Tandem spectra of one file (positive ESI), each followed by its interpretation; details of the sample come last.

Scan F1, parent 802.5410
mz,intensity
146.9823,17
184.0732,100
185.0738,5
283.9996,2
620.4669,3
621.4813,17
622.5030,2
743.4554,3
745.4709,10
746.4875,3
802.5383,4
A weak lead: PC 38:8, C46H76NO8P, [M+H]+. This scan alone may not settle the call. Estimated probability 0.58. RT 8.6 min.
Fragment ions: 184.0732 C5H15NO4P+; 802.5383 C46H77NO8P+ precursor

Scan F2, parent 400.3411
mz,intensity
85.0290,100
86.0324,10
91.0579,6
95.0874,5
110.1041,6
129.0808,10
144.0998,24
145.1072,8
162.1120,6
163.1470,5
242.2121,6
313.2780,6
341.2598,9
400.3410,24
Ion formula probably C23H46NO4+. Likely class: Fatty Acyls. Estimated probability 0.68. RT 9.3 min.
Fragment ions: 85.0290 C4H5O2+; 162.1120 C7H16NO3+; 163.1470 C12H19+; 400.3410 C23H46NO4+ precursor

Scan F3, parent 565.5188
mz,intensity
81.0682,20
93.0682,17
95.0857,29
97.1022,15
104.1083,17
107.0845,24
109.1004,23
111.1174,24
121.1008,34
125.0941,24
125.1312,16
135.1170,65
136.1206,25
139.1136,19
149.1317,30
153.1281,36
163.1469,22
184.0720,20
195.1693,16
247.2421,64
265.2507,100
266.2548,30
Ion formula C36H69O4+; adduct and structure open. RT 8.8 min.

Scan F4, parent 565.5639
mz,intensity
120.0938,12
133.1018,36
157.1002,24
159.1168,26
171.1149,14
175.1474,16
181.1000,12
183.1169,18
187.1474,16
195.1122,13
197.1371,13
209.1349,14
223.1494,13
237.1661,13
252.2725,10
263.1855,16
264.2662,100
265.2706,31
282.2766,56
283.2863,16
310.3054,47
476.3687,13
Ion formula probably C36H73N2O2+. This scan alone may not settle the call. RT 9.8 min.

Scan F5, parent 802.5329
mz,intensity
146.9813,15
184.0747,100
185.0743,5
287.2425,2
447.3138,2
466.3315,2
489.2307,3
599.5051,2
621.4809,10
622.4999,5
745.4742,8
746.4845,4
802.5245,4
Ion formula probably C46H77NO8P+. This scan alone may not settle the call. Estimated probability 0.57. RT 8.9 min.
Fragment ions: 184.0747 C12H10NO+

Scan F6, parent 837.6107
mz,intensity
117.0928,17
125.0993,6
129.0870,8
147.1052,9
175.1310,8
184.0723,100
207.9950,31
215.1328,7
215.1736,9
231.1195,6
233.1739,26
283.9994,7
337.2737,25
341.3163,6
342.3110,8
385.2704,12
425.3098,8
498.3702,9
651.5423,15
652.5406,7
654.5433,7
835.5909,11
Likely formula C47H82NO8P ([M+NH4]+, ion C47H86N2O8P+). Estimated probability 0.76. RT 10.0 min.
Fragment ions: 184.0723 C5H15NO4P+; 233.1739 C12H25O4+; 337.2737 C21H37O3+; 341.3163 C20H41N2O2+; 498.3702 C28H53NO4P+; 652.5406 C39H75NO4P+ (loss of C8H11NO4)

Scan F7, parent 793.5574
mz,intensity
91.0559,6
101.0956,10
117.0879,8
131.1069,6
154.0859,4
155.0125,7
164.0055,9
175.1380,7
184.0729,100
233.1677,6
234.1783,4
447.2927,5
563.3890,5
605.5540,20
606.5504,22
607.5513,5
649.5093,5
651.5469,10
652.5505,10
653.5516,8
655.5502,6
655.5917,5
Ion formula probably C45H79NO8P+. The selected precursor is its M+1 isotope peak. Estimated probability 0.52. RT 9.9 min.

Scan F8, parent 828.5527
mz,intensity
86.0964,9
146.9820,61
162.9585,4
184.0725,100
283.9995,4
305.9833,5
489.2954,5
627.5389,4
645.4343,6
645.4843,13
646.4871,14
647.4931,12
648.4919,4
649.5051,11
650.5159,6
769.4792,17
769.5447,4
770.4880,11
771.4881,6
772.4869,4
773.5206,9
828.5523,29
Ion formula probably C46H80NNaO8P+. Estimated probability 0.63. RT 8.7 min.
Fragment ions: 86.0964 C5H12N+; 146.9820 C2H5NaO4P+; 769.4792 C43H71NaO8P+ (loss of C3H9N); 772.4869 C42H72NNaO8P+ (loss of C4H8); 828.5523 C46H80NNaO8P+ precursor

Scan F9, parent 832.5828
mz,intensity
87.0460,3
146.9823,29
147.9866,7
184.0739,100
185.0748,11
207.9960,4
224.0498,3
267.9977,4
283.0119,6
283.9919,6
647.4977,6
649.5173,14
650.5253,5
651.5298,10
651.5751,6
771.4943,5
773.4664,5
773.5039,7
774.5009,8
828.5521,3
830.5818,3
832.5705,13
Likely formula C48H82NO8P ([M+H]+, ion C48H83NO8P+). Likely class: Glycerophospholipids. This scan alone may not settle the call. Estimated probability 0.92. RT 9.4 min.
Fragment ions: 184.0739 C5H15NO4P+; 647.4977 C36H72O7P+ (loss of C12H11NO); 650.5253 C39H73NO4P+ (loss of C9H10O4); 651.5298 C36H76O7P+ (loss of C12H7NO)

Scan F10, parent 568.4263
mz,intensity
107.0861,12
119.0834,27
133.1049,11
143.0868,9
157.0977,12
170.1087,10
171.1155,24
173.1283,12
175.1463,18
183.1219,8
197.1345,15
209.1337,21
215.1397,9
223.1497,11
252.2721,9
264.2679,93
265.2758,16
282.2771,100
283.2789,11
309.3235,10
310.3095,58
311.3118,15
By mass alone: 173.1283 C8H17N2O2+. RT 9.8 min.

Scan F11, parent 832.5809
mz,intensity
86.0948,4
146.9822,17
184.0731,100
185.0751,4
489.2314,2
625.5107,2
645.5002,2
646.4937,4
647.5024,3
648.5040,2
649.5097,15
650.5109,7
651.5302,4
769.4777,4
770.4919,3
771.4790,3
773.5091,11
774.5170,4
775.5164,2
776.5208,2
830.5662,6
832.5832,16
Ion formula probably C46H84NNaO8P+. Estimated probability 0.61. RT 8.7 min.
Fragment ions: 146.9822 C2H5NaO4P+; 773.5091 C43H75NaO8P+ (loss of C3H9N); 832.5832 C46H84NNaO8P+ precursor

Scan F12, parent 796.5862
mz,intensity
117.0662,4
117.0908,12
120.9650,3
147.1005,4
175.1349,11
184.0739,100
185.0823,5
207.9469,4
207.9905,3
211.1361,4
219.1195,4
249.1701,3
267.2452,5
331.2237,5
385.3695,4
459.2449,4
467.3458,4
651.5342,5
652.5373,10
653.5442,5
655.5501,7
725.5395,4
Ion formula probably C45H83NO8P+. This scan alone may not settle the call. RT 9.9 min.

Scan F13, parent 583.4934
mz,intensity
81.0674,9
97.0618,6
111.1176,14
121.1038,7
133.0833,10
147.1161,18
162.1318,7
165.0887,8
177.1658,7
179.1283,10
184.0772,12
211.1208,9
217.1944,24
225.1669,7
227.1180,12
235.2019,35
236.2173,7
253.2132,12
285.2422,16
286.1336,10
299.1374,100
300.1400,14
By mass alone: 147.1161 C11H15+. RT 9.4 min.

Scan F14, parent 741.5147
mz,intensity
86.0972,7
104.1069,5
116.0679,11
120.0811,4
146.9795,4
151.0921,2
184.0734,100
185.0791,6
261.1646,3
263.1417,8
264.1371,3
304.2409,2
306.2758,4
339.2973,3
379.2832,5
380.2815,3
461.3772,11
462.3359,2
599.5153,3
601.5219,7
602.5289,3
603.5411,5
Ion formula probably C40H74N2O8P+. This scan alone may not settle the call. Estimated probability 0.73. RT 8.4 min.
Fragment ions: 86.0972 C5H12N+; 104.1069 C5H14NO+; 184.0734 C5H15NO4P+; 263.1417 C19H19O+; 379.2832 C23H39O4+

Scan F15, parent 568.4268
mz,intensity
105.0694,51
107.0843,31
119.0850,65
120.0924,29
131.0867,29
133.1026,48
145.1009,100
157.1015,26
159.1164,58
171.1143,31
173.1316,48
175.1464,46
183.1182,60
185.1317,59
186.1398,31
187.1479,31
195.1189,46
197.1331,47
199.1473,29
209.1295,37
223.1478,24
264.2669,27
By mass alone: 173.1316 C13H17+, 159.1164 C12H15+, 157.1015 C12H13+, 145.1009 C11H13+, 119.0850 C9H11+, 105.0694 C8H9+. RT 9.5 min.

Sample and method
Organism or sample type: Mus musculus
Instrument: maXis
Run details: health: healthy; extract: methanol-water (7:3); treatment: vehicle gavage; material: colon; method: C18 reverse phase, ESI positive, maXis Impact HD; background: antibiotic treated (ampicillin, vancomycin, neomycin, metronidazole)
Project: Antibiotic Mice All Tissue
Repository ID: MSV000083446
